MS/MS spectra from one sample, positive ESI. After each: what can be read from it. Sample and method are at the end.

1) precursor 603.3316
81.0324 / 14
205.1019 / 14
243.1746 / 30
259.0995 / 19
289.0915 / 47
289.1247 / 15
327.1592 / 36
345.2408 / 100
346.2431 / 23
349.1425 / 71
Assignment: No confident match or formula. Observed at 0.8 min.

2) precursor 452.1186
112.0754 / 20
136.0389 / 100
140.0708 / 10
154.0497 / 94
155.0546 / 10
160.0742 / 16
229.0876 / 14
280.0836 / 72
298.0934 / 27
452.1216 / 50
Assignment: C20H22NO11+; most likely C20H21NO11 as [M+H]+. No structure assigned. (p = 0.77). Observed at 1.4 min.
Structure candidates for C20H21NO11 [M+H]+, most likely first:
- Yokonoside, O=C(O)c1cc(O)ccc1NC(=O)c1cc(O)ccc1OC1OC(CO)C(O)C(O)C1O (29%)
- other (71%)
Peaks:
- 112.0754 C6H10NO+
- 136.0389 C7H6NO2+
- 140.0708 C7H10NO2+
- 154.0497 C7H8NO3+
- 298.0934 C13H16NO7+
- 452.1216 C20H22NO11+ (precursor)

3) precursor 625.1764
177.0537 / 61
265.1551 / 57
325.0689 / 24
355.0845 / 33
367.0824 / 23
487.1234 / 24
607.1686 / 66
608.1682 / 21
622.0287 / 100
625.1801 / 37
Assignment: Ion formula C28H33O16+; adduct and structure open. A better scan would help confirm this. Observed at 1.4 min.

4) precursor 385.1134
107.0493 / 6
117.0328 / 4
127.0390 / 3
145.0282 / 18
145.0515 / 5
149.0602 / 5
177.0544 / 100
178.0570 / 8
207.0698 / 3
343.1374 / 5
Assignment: C17H21O10+; most likely C17H20O10 as [M+H]+. No structure assigned. (p = 0.87). Observed at 1.5 min.
Structure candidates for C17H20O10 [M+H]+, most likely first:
- COC(=O)C=Cc1ccc(OC2OC(C(=O)O)C(O)C(O)C2O)c(OC)c1 (in silico) (16%)
- other (84%)
Peaks:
- 107.0493 C7H7O+
- 117.0328 C8H5O+
- 145.0282 C9H5O2+
- 149.0602 C9H9O2+
- 177.0544 C10H9O3+

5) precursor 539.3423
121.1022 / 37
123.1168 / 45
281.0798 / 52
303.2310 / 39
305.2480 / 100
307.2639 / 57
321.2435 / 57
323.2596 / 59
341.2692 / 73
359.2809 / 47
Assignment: Low-mass fragments fit 123.1168 C9H15+. Observed at 2.6 min.

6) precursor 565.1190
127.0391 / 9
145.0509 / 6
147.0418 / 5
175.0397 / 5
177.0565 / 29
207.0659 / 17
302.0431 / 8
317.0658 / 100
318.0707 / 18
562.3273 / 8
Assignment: [M+H]+ of C25H24O15; a weak lead is COc1c(-c2ccc(O)c(O)c2)oc2cc(OC3OC(COC(=O)CC(=O)O)C(O)C(O)C3O)cc(O)c2c1=O or something close to it. (p = 0.52). Observed at 3.0 min.
Peaks:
- 127.0391 C6H7O3+
- 175.0397 C10H7O3+
- 207.0659 C11H11O4+
- 317.0658 C16H13O7+

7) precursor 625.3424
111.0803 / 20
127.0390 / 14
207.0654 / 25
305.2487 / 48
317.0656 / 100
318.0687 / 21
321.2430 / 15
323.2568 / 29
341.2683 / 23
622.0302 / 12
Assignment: Low-mass fragments fit 127.0390 C6H7O3+, 111.0803 C7H11O+. Observed at 3.0 min.

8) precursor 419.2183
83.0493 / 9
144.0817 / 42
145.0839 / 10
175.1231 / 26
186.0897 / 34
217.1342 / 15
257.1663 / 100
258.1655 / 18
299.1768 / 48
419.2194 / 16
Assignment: C22H31N2O6+; most likely C22H30N2O6 as [M+H]+. No structure assigned. (p = 0.86). Observed at 3.3 min.
Structure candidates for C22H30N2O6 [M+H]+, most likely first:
- CC(C)=CC(=O)N(C)CCc1cn(C2OC(CO)C(O)C(O)C2O)c2ccccc12 (in silico) (16%)
- other (84%)
Peaks:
- 83.0493 C5H7O+
- 144.0817 C10H10N+
- 175.1231 C11H15N2+
- 217.1342 C13H17N2O+
- 299.1768 C18H23N2O2+
- 419.2194 C22H31N2O6+ (precursor)

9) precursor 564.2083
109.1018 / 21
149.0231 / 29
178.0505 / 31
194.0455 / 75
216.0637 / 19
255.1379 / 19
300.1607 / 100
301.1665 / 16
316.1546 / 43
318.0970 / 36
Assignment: Ion formula probably C27H34NO12+. (p = 0.82). Observed at 4.1 min.
Peaks:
- 109.1018 C8H13+
- 149.0231 C8H5O3+
- 178.0505 C9H8NO3+
- 194.0455 C9H8NO4+
- 216.0637 C9H12O6+•
- 255.1379 C17H19O2+
- 300.1607 C18H22NO3+
- 316.1546 C18H22NO4+
- 318.0970 C16H16NO6+

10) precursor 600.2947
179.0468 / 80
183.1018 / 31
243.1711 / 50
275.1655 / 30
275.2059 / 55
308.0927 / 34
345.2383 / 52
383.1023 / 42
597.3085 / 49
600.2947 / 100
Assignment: No annotation. Observed at 4.3 min.

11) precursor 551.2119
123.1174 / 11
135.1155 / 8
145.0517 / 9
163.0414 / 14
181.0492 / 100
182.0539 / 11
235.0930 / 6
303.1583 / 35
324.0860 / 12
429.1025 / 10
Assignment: C27H35O12+; most likely C27H34O12 as [M+H]+. No structure assigned. Likely class: Organooxygen compounds. A better scan would help confirm this. (p = 0.80). Observed at 4.4 min.
Peaks:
- 123.1174 C9H15+
- 181.0492 C9H9O4+
- 303.1583 C18H23O4+
- 429.1025 C18H21O12+

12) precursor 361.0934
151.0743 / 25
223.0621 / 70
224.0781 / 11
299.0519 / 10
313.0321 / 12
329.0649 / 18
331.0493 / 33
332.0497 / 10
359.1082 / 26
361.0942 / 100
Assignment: Ion formula C18H17O8+; adduct and structure open. A better scan would help confirm this. Observed at 4.5 min.

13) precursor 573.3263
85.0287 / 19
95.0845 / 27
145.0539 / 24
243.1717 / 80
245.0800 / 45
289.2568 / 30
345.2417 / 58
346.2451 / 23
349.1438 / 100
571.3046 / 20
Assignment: Ion formula probably C29H49O11+. Another ion of the same compound would help confirm this. Much of the strong signal is not assigned to this ion. Observed at 5.0 min.

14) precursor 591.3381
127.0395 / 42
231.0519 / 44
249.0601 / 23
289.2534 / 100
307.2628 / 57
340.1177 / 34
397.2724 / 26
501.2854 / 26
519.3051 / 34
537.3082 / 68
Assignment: Ion formula probably C29H51O12+. (p = 0.83). Observed at 5.0 min.
Peaks:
- 127.0395 C6H7O3+
- 249.0601 C9H13O8+
- 289.2534 C20H33O+
- 307.2628 C20H35O2+
- 501.2854 C29H41O7+ (H10O5 lost)
- 537.3082 C29H45O9+ (3 H2O lost)

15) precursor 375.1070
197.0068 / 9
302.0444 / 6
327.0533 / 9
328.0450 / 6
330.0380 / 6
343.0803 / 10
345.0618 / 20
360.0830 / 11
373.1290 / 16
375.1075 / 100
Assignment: C19H19O8+; most likely C19H18O8 as [M+H]+. No structure assigned. Observed at 5.4 min.

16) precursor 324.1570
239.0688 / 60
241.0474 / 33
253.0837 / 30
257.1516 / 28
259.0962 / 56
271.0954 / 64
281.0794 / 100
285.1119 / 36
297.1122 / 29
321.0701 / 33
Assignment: Ion formula C18H23NNaO3+; adduct and structure open. Another ion of the same compound would help confirm this. Observed at 6.6 min.

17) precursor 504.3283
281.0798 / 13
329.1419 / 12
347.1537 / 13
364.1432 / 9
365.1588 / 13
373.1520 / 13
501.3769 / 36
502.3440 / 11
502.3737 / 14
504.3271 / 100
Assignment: Unassigned. Observed at 9.2 min.

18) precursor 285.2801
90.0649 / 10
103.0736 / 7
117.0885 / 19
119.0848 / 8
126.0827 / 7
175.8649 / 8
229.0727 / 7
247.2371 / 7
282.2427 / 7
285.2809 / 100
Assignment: Not annotated. Observed at 10.9 min.

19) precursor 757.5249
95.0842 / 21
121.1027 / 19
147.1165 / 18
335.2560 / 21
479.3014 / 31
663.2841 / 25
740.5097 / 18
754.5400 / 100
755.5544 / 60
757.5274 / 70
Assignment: Ion formula probably C45H73O9+. Observed at 11.1 min.

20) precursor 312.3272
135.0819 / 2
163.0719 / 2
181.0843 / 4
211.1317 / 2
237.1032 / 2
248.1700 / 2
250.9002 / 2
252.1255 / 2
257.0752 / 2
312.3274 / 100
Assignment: Ion formula probably C20H42NO+. A better scan would help confirm this. Observed at 11.4 min.

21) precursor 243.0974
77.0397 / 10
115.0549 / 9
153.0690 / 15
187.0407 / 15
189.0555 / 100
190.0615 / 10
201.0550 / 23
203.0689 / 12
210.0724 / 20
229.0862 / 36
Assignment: Low-mass fragments fit 115.0549 C9H7+. Observed at 15.0 min.

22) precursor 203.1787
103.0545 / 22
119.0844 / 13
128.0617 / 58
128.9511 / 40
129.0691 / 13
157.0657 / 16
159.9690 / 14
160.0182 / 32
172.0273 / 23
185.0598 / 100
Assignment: Low-mass fragments fit 103.0545 C8H7+. Observed at 15.0 min.

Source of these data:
Organism or sample type: Citrus sinensis
Mass spectrometer: maXis 4G
Preparation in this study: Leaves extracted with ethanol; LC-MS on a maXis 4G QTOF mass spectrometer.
Extract: ethanol
Method: maXis 4G LC-MS
Material: leaf
Dataset: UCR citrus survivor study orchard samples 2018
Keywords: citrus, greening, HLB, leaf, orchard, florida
